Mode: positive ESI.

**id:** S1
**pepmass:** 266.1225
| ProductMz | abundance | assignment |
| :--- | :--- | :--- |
| 150.076 | 999 | C6H8N5+ (C5H8O3 lost) |
| 266.120 | 211 |  |
| 122.070 | 156 | C6H8N3+ (C5H8N2O3 lost) |
| 129.101 | 111 | C6H13N2O+ (C5H3N3O2 lost) |
| 149.104 | 99 |  |
| 149.062 | 96 |  |
| 146.059 | 93 | C9H8NO+ (C2H8N4O2 lost) |
| 86.097 | 90 | C5H12N+ (C6H4N4O3 lost) |
| 247.103 | 83 |  |
| 206.112 | 63 |  |
END
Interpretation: C11H16N5O3+; most likely C11H15N5O3 as [M+H]+. No structure assigned. A better scan would help confirm this. (p = 0.74). RT 99 s.
Possible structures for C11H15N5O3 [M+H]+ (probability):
- N6-Methyl-deoxyadenosine, CNc1ncnc2c1ncn2C1CC(O)C(CO)O1: 25%
- 2-(hydroxymethyl)-5-(6-imino-3-methylpurin-9-yl)oxolan-3-ol, Cn1cnc(=N)c2ncn(C3CC(O)C(CO)O3)c21: 10%
- 2-(hydroxymethyl)-5-(6-imino-1-methylpurin-9-yl)oxolan-3-ol, Cn1cnc2c(ncn2C2CC(O)C(CO)O2)c1=N: 7%
- something else: 58%

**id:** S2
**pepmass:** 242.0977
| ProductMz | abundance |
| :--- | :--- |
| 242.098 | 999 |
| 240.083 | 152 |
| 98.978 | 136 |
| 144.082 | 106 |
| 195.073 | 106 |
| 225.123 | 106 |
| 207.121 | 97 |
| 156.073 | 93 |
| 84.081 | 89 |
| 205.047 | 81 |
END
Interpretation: Best ion formula, uncertain: C9H17NNaO5+. This ion alone may not settle the call. RT 100 s.

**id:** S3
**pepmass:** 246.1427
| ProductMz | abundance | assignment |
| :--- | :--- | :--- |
| 132.100 | 999 | C6H14NO2+ (C4H6N2O2 lost) |
| 86.098 | 572 |  |
| 246.144 | 382 | C10H20N3O4+ (precursor) |
| 116.073 | 215 |  |
| 104.054 | 196 |  |
| 115.048 | 191 | C4H7N2O2+ (C6H13NO2 lost) |
| 189.122 | 170 | C8H17N2O3+ (C2H3NO lost) |
| 176.086 | 151 |  |
| 222.132 | 140 |  |
| 147.110 | 135 |  |
END
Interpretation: C10H20N3O4+; most likely C10H19N3O4 as [M+H]+. No structure assigned. A better scan would help confirm this. (p = 0.86). RT 101 s.
Possible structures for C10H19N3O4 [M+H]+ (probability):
- Gly-Gly-Ile, CCC(C)C(NC(=O)CNC(=O)CN)C(=O)O: 12%
- Gly-Gly-Leu, CC(C)CC(NC(=O)CNC(=O)CN)C(=O)O: 4%
- 2-[[2-[(2-aminoacetyl)amino]acetyl]amino]hexanoic acid, CCCCC(NC(=O)CNC(=O)CN)C(=O)O: 3%
- something else: 81%

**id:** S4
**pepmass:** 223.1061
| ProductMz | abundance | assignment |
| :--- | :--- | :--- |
| 166.086 | 999 | C9H12NO2+ (C2H3NO lost) |
| 120.080 | 907 | C8H10N+ (C3H5NO3 lost) |
| 223.106 | 668 | C11H15N2O3+ (precursor) |
| 177.101 | 276 | C10H13N2O+ (CH2O2 lost) |
| 167.090 | 110 |  |
| 205.095 | 81 | C11H13N2O2+ (H2O lost) |
| 129.103 | 65 |  |
| 185.015 | 63 |  |
| 147.113 | 56 |  |
| 121.084 | 54 |  |
END
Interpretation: [M+H]+ of C11H14N2O3; probably Glycyl-phenylalanine, NCC(=O)NC(Cc1ccccc1)C(=O)O or a near isomer. Likely class: Carboxylic acids and derivatives. (p = 0.89). RT 103 s.
Possible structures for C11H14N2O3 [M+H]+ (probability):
- Glycyl-phenylalanine, NCC(=O)NC(Cc1ccccc1)C(=O)O: 89%
- something else: 11%

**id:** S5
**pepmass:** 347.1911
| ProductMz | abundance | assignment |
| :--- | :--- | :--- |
| 216.095 | 999 | C8H14N3O4+ (C6H13NO2 lost) |
| 347.190 | 997 | C14H27N4O6+ (precursor) |
| 217.081 | 909 | C8H13N2O5+ (C6H14N2O lost) |
| 86.098 | 483 |  |
| 330.167 | 391 | C14H24N3O6+ (NH3 lost) |
| 189.086 | 339 | C7H13N2O4+ (C7H14N2O2 lost) |
| 345.216 | 326 |  |
| 345.135 | 313 |  |
| 329.177 | 295 | C14H25N4O5+ (H2O lost) |
| 217.119 | 245 | C9H17N2O4+ (C5H10N2O2 lost) |
END
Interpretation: Best ion formula, uncertain: C14H27N4O6+. (p = 0.79). RT 104 s.
Possible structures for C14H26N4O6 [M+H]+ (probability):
- Gln-Ser-Leu, CC(C)CC(NC(=O)C(CO)NC(=O)C(N)CCC(N)=O)C(=O)O: 7%
- Leu-Gln-Ser, CC(C)CC(N)C(=O)NC(CCC(N)=O)C(=O)NC(CO)C(=O)O: 5%
- Ser-Gln-Leu, CC(C)CC(NC(=O)C(CCC(N)=O)NC(=O)C(N)CO)C(=O)O: 5%
- CC(C)CC(NC(=O)C(CCN)NC(=O)C(N)CC(=O)O)C(=O)O (in silico): 3%
- something else: 80%

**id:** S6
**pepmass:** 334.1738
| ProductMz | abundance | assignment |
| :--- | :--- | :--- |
| 221.089 | 999 | C11H13N2O3+ (C6H11NO lost) |
| 175.086 | 607 | C10H11N2O+ (C7H13NO3 lost) |
| 334.175 | 595 | C17H24N3O4+ (precursor) |
| 86.097 | 303 | C5H12N+ |
| 203.080 | 275 | C11H11N2O2+ (C6H13NO2 lost) |
| 158.058 | 215 | C10H8NO+ (C7H16N2O3 lost) |
| 332.216 | 208 |  |
| 316.160 | 191 |  |
| 222.090 | 162 | C15H12NO+ (C2H12N2O3 lost) |
| 170.061 | 146 |  |
END
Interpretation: C17H24N3O4+; most likely C17H23N3O4 as [M+H]+. No structure assigned. A better scan would help confirm this. (p = 0.74). RT 106 s.

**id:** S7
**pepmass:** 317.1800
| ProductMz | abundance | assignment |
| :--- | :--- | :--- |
| 187.069 | 999 | C7H11N2O4+ (C6H14N2O lost) |
| 132.101 | 860 | C6H14NO2+ (C7H11N3O3 lost) |
| 203.101 | 676 | C8H15N2O4+ (C5H10N2O lost) |
| 159.076 | 649 | C6H11N2O3+ (C7H14N2O2 lost) |
| 189.121 | 598 | C8H17N2O3+ (C5H8N2O2 lost) |
| 86.096 | 514 | C5H12N+ |
| 189.087 | 508 | C7H13N2O4+ (C6H12N2O lost) |
| 188.068 | 485 | C11H10NO2+ (C2H15N3O3 lost) |
| 186.086 | 479 | C7H12N3O3+ (C6H13NO2 lost) |
| 116.071 | 450 | C5H10NO2+ |
END
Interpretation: C13H25N4O5+; most likely C13H24N4O5 as [M+H]+. No structure assigned. A better scan would help confirm this. (p = 0.78). RT 106 s.

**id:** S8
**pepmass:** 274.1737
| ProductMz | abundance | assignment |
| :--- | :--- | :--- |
| 129.100 | 999 | C6H13N2O+ (C6H11NO3 lost) |
| 157.097 | 888 | C7H13N2O2+ (C5H11NO2 lost) |
| 143.079 | 877 |  |
| 86.097 | 836 | C5H12N+ (C7H12N2O4 lost) |
| 274.174 | 661 | C12H24N3O4+ (precursor) |
| 115.086 | 409 | C5H11N2O+ (C7H13NO3 lost) |
| 132.104 | 405 |  |
| 133.033 | 342 |  |
| 189.123 | 327 | C8H17N2O3+ (C4H7NO lost) |
| 203.145 | 297 |  |
END
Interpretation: C12H24N3O4+; most likely C12H23N3O4 as [M+H]+. No structure assigned. A better scan would help confirm this. (p = 0.79). RT 107 s.
Possible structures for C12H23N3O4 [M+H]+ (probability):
- Ala-Ala-Leu, CC(C)CC(NC(=O)C(C)NC(=O)C(C)N)C(=O)O: 28%
- Ala-Ala-Ile, CCC(C)C(NC(=O)C(C)NC(=O)C(C)N)C(=O)O: 6%
- something else: 66%

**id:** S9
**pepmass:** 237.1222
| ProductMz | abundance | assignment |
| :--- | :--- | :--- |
| 166.085 | 999 | C9H12NO2+ (C3H5NO lost) |
| 120.081 | 638 | C8H10N+ (C4H7NO3 lost) |
| 237.123 | 491 | C12H17N2O3+ (precursor) |
| 220.131 | 419 |  |
| 86.097 | 188 | C5H12N+ (C7H5NO3 lost) |
| 149.060 | 171 | C9H9O2+ (C3H8N2O lost) |
| 84.081 | 156 | C5H10N+ (C7H7NO3 lost) |
| 221.143 | 128 |  |
| 190.121 | 113 |  |
| 149.085 | 104 |  |
END
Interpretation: C12H17N2O3+; most likely C12H16N2O3 as [M+H]+. No structure assigned. Likely class: Carboxylic acids and derivatives. (p = 0.88). RT 109 s.
Possible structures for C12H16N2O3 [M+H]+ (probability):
- beta-Ala-Phe, NCCC(=O)NC(Cc1ccccc1)C(=O)O: 16%
- Ala-phe, CC(N)C(=O)NC(Cc1ccccc1)C(=O)O: 7%
- something else: 77%

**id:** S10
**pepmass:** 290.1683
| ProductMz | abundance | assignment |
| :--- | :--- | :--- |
| 132.102 | 999 | C6H14NO2+ (C6H10N2O3 lost) |
| 159.073 | 825 |  |
| 131.081 | 760 | C5H11N2O2+ (C7H13NO3 lost) |
| 290.167 | 699 | C12H24N3O5+ (precursor) |
| 189.125 | 580 |  |
| 288.201 | 504 |  |
| 86.096 | 407 | C5H12N+ |
| 271.156 | 295 |  |
| 143.118 | 253 | C7H15N2O+ (C5H9NO4 lost) |
| 272.167 | 248 |  |
END
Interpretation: C12H24N3O5+; most likely C12H23N3O5 as [M+H]+. No structure assigned. A better scan would help confirm this. (p = 0.88). RT 109 s.

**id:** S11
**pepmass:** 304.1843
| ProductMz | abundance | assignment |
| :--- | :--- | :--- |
| 173.090 | 999 | C7H13N2O3+ (C6H13NO2 lost) |
| 145.095 | 462 | C6H13N2O2+ (C7H13NO3 lost) |
| 159.112 | 365 | C7H15N2O2+ (C6H11NO3 lost) |
| 129.100 | 322 | C6H13N2O+ (C7H13NO4 lost) |
| 233.148 | 270 | C10H21N2O4+ (C3H5NO lost) |
| 302.205 | 172 |  |
| 132.100 | 168 | C6H14NO2+ (C7H12N2O3 lost) |
| 187.112 | 163 |  |
| 286.177 | 137 | C13H24N3O4+ (H2O lost) |
| 84.083 | 133 |  |
END
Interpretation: Best ion formula, uncertain: C13H26N3O5+. A better scan would help confirm this. (p = 0.70). RT 111 s.
Possible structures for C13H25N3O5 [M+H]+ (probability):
- Thr-Ala-Leu, CC(C)CC(NC(=O)C(C)NC(=O)C(N)C(C)O)C(=O)O: 9%
- Thr-Ala-Ile, CCC(C)C(NC(=O)C(C)NC(=O)C(N)C(C)O)C(=O)O: 6%
- something else: 85%

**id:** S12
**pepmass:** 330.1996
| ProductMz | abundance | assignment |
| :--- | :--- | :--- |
| 330.198 | 999 | C15H28N3O5+ (precursor) |
| 217.117 | 586 | C9H17N2O4+ (C6H11NO lost) |
| 201.085 | 339 | C8H13N2O4+ (C7H15NO lost) |
| 313.174 | 328 | C15H25N2O5+ (NH3 lost) |
| 86.097 | 214 | C5H12N+ |
| 116.071 | 196 | C5H10NO2+ |
| 200.103 | 176 | C8H14N3O3+ (C7H14O2 lost) |
| 186.122 | 173 | C8H16N3O2+ (C7H12O3 lost) |
| 253.151 | 165 |  |
| 229.152 | 152 | C11H21N2O3+ (C4H7NO2 lost) |
END
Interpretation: Best ion formula, uncertain: C15H28N3O5+. (p = 0.56). RT 111 s.
Possible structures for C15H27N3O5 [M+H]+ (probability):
- Leu-Pro-Thr, CC(C)CC(N)C(=O)N1CCCC1C(=O)NC(C(=O)O)C(C)O: 7%
- Ile-Pro-Thr, CCC(C)C(N)C(=O)N1CCCC1C(=O)NC(C(=O)O)C(C)O: 5%
- something else: 88%

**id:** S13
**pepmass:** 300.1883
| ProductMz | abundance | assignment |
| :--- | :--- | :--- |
| 300.187 | 999 | C14H26N3O4+ (precursor) |
| 229.152 | 669 | C11H21N2O3+ (C3H5NO lost) |
| 136.061 | 609 | C4H10NO4+ (C10H16N2 lost) |
| 187.107 | 458 | C8H15N2O3+ (C6H11NO lost) |
| 169.093 | 286 |  |
| 141.101 | 140 | C7H13N2O+ (C7H13NO3 lost) |
| 137.065 | 132 |  |
| 163.042 | 130 |  |
| 276.068 | 114 |  |
| 156.141 | 100 |  |
END
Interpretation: Best ion formula, uncertain: C14H26N3O4+. A better scan would help confirm this. (p = 0.74). RT 111 s.
Possible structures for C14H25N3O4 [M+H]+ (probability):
- Leu-Ala-Pro, CC(C)CC(N)C(=O)NC(C)C(=O)N1CCCC1C(=O)O: 13%
- Ile-Pro-Ala, CCC(C)C(N)C(=O)N1CCCC1C(=O)NC(C)C(=O)O: 4%
- Ile-Ala-Pro, CCC(C)C(N)C(=O)NC(C)C(=O)N1CCCC1C(=O)O: 4%
- Leu-Pro-Ala, CC(C)CC(N)C(=O)N1CCCC1C(=O)NC(C)C(=O)O: 3%
- something else: 76%

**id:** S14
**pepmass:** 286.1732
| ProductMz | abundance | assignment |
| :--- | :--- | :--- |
| 286.176 | 999 | C13H24N3O4+ (precursor) |
| 155.079 | 446 | C7H11N2O2+ (C6H13NO2 lost) |
| 171.113 | 367 | C8H15N2O2+ (C5H9NO2 lost) |
| 143.118 | 283 | C7H15N2O+ (C6H9NO3 lost) |
| 170.080 | 223 | C8H12NO3+ (C5H12N2O lost) |
| 127.085 | 218 | C6H11N2O+ (C7H13NO3 lost) |
| 142.085 | 185 | C7H12NO2+ (C6H12N2O2 lost) |
| 229.153 | 175 | C11H21N2O3+ (C2H3NO lost) |
| 279.137 | 175 |  |
| 116.070 | 166 | C5H10NO2+ (C8H14N2O2 lost) |
END
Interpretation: Best ion formula, uncertain: C13H24N3O4+. A better scan would help confirm this. (p = 0.81). RT 112 s.
Possible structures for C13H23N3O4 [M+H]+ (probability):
- CC(C)CC(N)C(=O)NCC(=O)N1CCCC1C(=O)O: 10%
- Gly-Leu-Pro, CC(C)CC(NC(=O)CN)C(=O)N1CCCC1C(=O)O: 9%
- something else: 81%

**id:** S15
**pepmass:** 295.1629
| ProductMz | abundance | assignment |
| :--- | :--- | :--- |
| 86.097 | 999 | C5H12N+ |
| 295.162 | 362 | C15H23N2O4+ (precursor) |
| 136.060 | 308 | C4H10NO4+ (C11H13N lost) |
| 208.055 | 208 |  |
| 120.080 | 179 | C8H10N+ (C7H13NO4 lost) |
| 182.078 | 179 |  |
| 277.114 | 179 |  |
| 129.069 | 154 | C10H9+ (C5H14N2O4 lost) |
| 293.153 | 115 |  |
| 84.082 | 112 |  |
END
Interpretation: C15H23N2O4+; most likely C15H22N2O4 as [M+H]+. No structure assigned. Likely class: Carboxylic acids and derivatives. A better scan would help confirm this. (p = 0.84). RT 112 s.

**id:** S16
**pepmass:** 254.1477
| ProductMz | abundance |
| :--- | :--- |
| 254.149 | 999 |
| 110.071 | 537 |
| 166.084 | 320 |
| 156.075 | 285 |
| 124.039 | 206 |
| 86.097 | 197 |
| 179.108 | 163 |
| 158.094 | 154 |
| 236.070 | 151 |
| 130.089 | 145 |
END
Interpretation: Low-mass fragments fit 86.097 C5H12N+. Tentative formulas, best first: C12H20N3O3+ 0.49. RT 113 s.

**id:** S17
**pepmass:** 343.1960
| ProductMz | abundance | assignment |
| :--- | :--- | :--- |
| 343.199 | 999 | C15H27N4O5+ (precursor) |
| 229.151 | 495 |  |
| 110.071 | 456 | C5H8N3+ |
| 212.100 | 283 | C9H14N3O3+ (C6H13NO2 lost) |
| 341.178 | 270 |  |
| 296.194 | 268 |  |
| 116.073 | 240 |  |
| 86.096 | 202 | C5H12N+ |
| 325.188 | 192 | C15H25N4O4+ (H2O lost) |
| 239.133 | 175 | C7H19N4O5+ (C8H8 lost) |
END
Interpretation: Best ion formula, uncertain: C15H27N4O5+. A better scan would help confirm this. (p = 0.76). RT 114 s.
Possible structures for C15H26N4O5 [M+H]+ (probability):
- Asn-Pro-Ile, CCC(C)C(NC(=O)C1CCCN1C(=O)C(N)CC(N)=O)C(=O)O: 14%
- Asn-Pro-Leu, CC(C)CC(NC(=O)C1CCCN1C(=O)C(N)CC(N)=O)C(=O)O: 4%
- something else: 82%

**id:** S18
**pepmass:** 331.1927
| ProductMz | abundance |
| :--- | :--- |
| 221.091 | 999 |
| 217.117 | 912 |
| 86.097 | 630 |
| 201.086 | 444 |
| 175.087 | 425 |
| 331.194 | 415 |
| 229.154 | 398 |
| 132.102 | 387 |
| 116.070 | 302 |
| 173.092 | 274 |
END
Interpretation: Low-mass fragments fit 116.070 C5H10NO2+, 86.097 C5H12N+. RT 114 s.

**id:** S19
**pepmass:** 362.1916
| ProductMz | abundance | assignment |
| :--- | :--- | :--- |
| 231.098 | 999 | C9H15N2O5+ (C6H13NO2 lost) |
| 116.070 | 888 | C5H10NO2+ |
| 325.174 | 884 |  |
| 362.193 | 846 | C15H28N3O7+ (precursor) |
| 203.099 | 630 |  |
| 200.127 | 574 | C10H18NO3+ (C5H10N2O4 lost) |
| 360.193 | 508 |  |
| 360.173 | 379 |  |
| 343.177 | 306 |  |
| 230.111 | 296 | C9H16N3O4+ (C6H12O3 lost) |
END
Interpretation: C15H28N3O7+; most likely C15H27N3O7 as [M+H]+. No structure assigned. A better scan would help confirm this. (p = 0.89). RT 114 s.
Possible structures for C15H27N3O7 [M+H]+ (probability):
- Glu-Thr-Ile, CCC(C)C(NC(=O)C(NC(=O)C(N)CCC(=O)O)C(C)O)C(=O)O: 7%
- Glu-Thr-Leu, CC(C)CC(NC(=O)C(NC(=O)C(N)CCC(=O)O)C(C)O)C(=O)O: 3%
- something else: 90%

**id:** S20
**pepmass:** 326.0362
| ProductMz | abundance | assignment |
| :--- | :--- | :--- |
| 326.036 | 999 | C11H12N5O3S2+ (precursor) |
| 308.026 | 170 | C11H10N5O2S2+ (H2O lost) |
| 279.993 | 169 | C9H6N5O2S2+ (C2H6O lost) |
| 233.034 | 132 |  |
| 261.031 | 125 |  |
| 246.041 | 108 | C10H8N5OS+ (CH4O2S lost) |
| 295.019 | 84 |  |
| 260.023 | 66 |  |
| 264.000 | 46 | C9H6N5OS2+ (*c1sc2nc3nc(N)[nH]c(=O)c3nc2c1SC) |
| 252.000 | 43 | C8H6N5OS2+ (C3H6O2 lost) |
END
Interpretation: [M+H]+ of C11H11N5O3S2, probably Urothion, CSc1c(C(O)CO)sc2nc3nc(N)[nH]c(=O)c3nc12. (p = 0.77). RT 115 s.
Possible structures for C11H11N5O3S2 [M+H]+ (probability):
- Urothion, CSc1c(C(O)CO)sc2nc3nc(N)[nH]c(=O)c3nc12: 77%
- something else: 23%

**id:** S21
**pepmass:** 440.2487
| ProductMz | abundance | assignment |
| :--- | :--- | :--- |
| 440.249 | 999 | C20H34N5O6+ (precursor) |
| 212.102 | 503 | C9H14N3O3+ |
| 213.124 | 334 | C10H17N2O3+ |
| 327.163 | 289 | C14H23N4O5+ (C6H11NO lost) |
| 230.110 | 188 |  |
| 171.074 | 181 |  |
| 325.185 | 180 | C15H25N4O4+ (C5H9NO2 lost) |
| 196.060 | 168 |  |
| 227.104 | 164 |  |
| 211.143 | 155 | C11H19N2O2+ |
END
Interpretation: C20H34N5O6+; most likely C20H33N5O6 as [M+H]+. No structure assigned. A better scan would help confirm this. (p = 0.73). RT 116 s.

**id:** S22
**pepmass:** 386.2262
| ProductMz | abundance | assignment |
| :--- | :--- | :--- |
| 386.228 | 999 | C18H32N3O6+ (precursor) |
| 384.210 | 175 |  |
| 340.224 | 137 | C17H30N3O4+ (CH2O2 lost) |
| 156.076 | 108 | C6H10N3O2+ |
| 217.116 | 46 | C9H17N2O4+ (C9H15NO2 lost) |
| 110.069 | 39 |  |
| 341.227 | 31 |  |
| 197.127 | 28 | C10H17N2O2+ (C8H15NO4 lost) |
| 361.055 | 28 |  |
| 219.130 | 25 |  |
END
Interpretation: Best ion formula, uncertain: C18H32N3O6+. A better scan would help confirm this. (p = 0.76). RT 118 s.

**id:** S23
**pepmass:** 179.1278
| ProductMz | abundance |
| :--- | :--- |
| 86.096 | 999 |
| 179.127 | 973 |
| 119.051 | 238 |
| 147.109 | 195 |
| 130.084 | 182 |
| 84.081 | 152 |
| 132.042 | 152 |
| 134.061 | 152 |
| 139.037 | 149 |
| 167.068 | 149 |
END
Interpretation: Low-mass fragments fit 86.096 C5H12N+, 84.081 C5H10N+. RT 119 s.

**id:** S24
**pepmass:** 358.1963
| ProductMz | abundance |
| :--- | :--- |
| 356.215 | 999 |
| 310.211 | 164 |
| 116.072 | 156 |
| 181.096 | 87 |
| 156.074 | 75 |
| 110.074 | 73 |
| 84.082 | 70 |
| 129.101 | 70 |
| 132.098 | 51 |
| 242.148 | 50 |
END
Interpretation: Best ion formula, uncertain: C16H28N3O6+. A better scan would help confirm this. Much of the strong signal is not assigned to this ion. RT 120 s.

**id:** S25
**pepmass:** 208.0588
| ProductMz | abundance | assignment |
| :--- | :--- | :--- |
| 162.053 | 999 | C9H8NO2+ (CH2O2 lost) |
| 208.057 | 380 |  |
| 190.049 | 233 | C10H8NO3+ (H2O lost) |
| 134.059 | 104 | C8H8NO+ (C2H2O3 lost) |
| 84.080 | 88 |  |
| 147.111 | 73 |  |
| 144.044 | 66 | C9H6NO+ (CH2O2 + H2O lost) |
| 130.086 | 65 |  |
| 86.099 | 61 |  |
| 163.058 | 56 |  |
END
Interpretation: C10H10NO4+; most likely C10H9NO4 as [M+H]+. No structure assigned. A better scan would help confirm this. (p = 0.73). RT 122 s.

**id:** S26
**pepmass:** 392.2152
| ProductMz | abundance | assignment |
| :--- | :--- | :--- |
| 392.217 | 999 | C20H30N3O5+ (precursor) |
| 136.074 | 992 | C8H10NO+ |
| 277.153 | 831 | C15H21N2O3+ (C5H9NO2 lost) |
| 249.158 | 464 | C14H21N2O2+ (C6H9NO3 lost) |
| 260.124 | 463 |  |
| 116.071 | 395 | C5H10NO2+ |
| 390.180 | 202 |  |
| 390.237 | 198 |  |
| 390.218 | 168 |  |
| 279.133 | 137 | C14H19N2O4+ (C6H11NO lost) |
END
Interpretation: C20H30N3O5+; most likely C20H29N3O5 as [M+H]+. No structure assigned. Likely class: Carboxylic acids and derivatives. A better scan would help confirm this. (p = 0.80). RT 122 s.
Possible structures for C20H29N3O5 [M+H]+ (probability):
- Leu-Tyr-Pro, CC(C)CC(N)C(=O)NC(Cc1ccc(O)cc1)C(=O)N1CCCC1C(=O)O: 6%
- Ile-Tyr-Pro, CCC(C)C(N)C(=O)NC(Cc1ccc(O)cc1)C(=O)N1CCCC1C(=O)O: 4%
- Tyr-Ile-Pro, CCC(C)C(NC(=O)C(N)Cc1ccc(O)cc1)C(=O)N1CCCC1C(=O)O: 3%
- Tyr-Leu-Pro, CC(C)CC(NC(=O)C(N)Cc1ccc(O)cc1)C(=O)N1CCCC1C(=O)O: 3%
- NCCCCCC(=O)NC(Cc1ccc(O)cc1)C(=O)N1CCCC1C(=O)O (in silico): 3%
- something else: 81%

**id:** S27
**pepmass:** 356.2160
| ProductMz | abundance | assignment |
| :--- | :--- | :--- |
| 356.216 | 999 | C17H30N3O5+ (precursor) |
| 116.071 | 148 | C5H10NO2+ |
| 354.206 | 104 |  |
| 209.092 | 100 | C10H13N2O3+ (C7H17NO2 lost) |
| 225.095 | 98 |  |
| 354.165 | 80 |  |
| 181.097 | 74 | C9H13N2O2+ (C8H17NO3 lost) |
| 110.070 | 72 | C5H8N3+ |
| 156.075 | 60 | C6H10N3O2+ |
| 215.140 | 59 |  |
END
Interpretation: Best ion formula, uncertain: C17H30N3O5+. A better scan would help confirm this. (p = 0.76). RT 122 s.

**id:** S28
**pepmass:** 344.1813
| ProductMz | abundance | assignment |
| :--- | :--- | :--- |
| 215.137 | 999 | C10H19N2O3+ (C5H7NO3 lost) |
| 326.166 | 935 | C15H24N3O5+ (H2O lost) |
| 344.182 | 892 | C15H26N3O6+ (precursor) |
| 342.204 | 823 |  |
| 229.154 | 686 | C11H21N2O3+ (C4H5NO3 lost) |
| 86.097 | 670 | C5H12N+ |
| 114.052 | 545 |  |
| 181.095 | 451 | C9H13N2O2+ (C6H13NO4 lost) |
| 225.119 | 438 |  |
| 324.189 | 398 |  |
END
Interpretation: Best ion formula, uncertain: C15H26N3O6+. A better scan would help confirm this. (p = 0.76). RT 123 s.

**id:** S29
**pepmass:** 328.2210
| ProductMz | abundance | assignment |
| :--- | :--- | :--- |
| 328.220 | 999 | C16H30N3O4+ (precursor) |
| 213.158 | 300 | C11H21N2O2+ (C5H9NO2 lost) |
| 116.071 | 233 | C5H10NO2+ |
| 326.202 | 115 |  |
| 185.164 | 108 | C10H21N2O+ (C6H9NO3 lost) |
| 326.172 | 95 |  |
| 196.132 | 93 | C11H18NO2+ (C5H12N2O2 lost) |
| 229.153 | 90 | C11H21N2O3+ (C5H9NO lost) |
| 215.140 | 79 | C10H19N2O3+ (C6H11NO lost) |
| 114.090 | 76 | C6H12NO+ |
END
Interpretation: Tentatively Ile-Val-Pro, CCC(C)C(N)C(=O)NC(C(=O)N1CCCC1C(=O)O)C(C)C or a related isomer (C16H29N3O4, [M+H]+). (p = 0.50). RT 124 s.
Possible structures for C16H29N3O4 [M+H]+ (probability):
- Leu-Val-Pro, CC(C)CC(N)C(=O)NC(C(=O)N1CCCC1C(=O)O)C(C)C: 6%
- Ile-Val-Pro, CCC(C)C(N)C(=O)NC(C(=O)N1CCCC1C(=O)O)C(C)C: 6%
- something else: 88%

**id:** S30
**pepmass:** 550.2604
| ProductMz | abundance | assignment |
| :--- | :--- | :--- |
| 550.263 | 999 | C24H36N7O8+ (precursor) |
| 235.081 | 478 |  |
| 304.103 | 255 |  |
| 435.194 | 245 | C19H27N6O6+ (C5H9NO2 lost) |
| 322.113 | 231 | C13H16N5O5+ |
| 389.191 | 128 |  |
| 547.299 | 108 |  |
| 146.164 | 106 | C7H20N3+ |
| 190.057 | 98 |  |
| 294.113 | 94 |  |
END
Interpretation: C24H36N7O8+; most likely C24H35N7O8 as [M+H]+. No structure assigned. A better scan would help confirm this. (p = 0.74). RT 125 s.

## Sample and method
Sample origin: Mus musculus
Mass spectrometer: maXis
Preparation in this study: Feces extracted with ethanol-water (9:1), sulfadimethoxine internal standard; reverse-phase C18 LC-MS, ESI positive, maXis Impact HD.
This injection: material: feces; health: FVB, NASH driven HCC; method: reverse phase C18, ESI positive, maXis Impact HD; strain: FVB; extract: ethanol-water (9:1); antibiotics: none; treatment: high-fat diet; time: 5 months
Study: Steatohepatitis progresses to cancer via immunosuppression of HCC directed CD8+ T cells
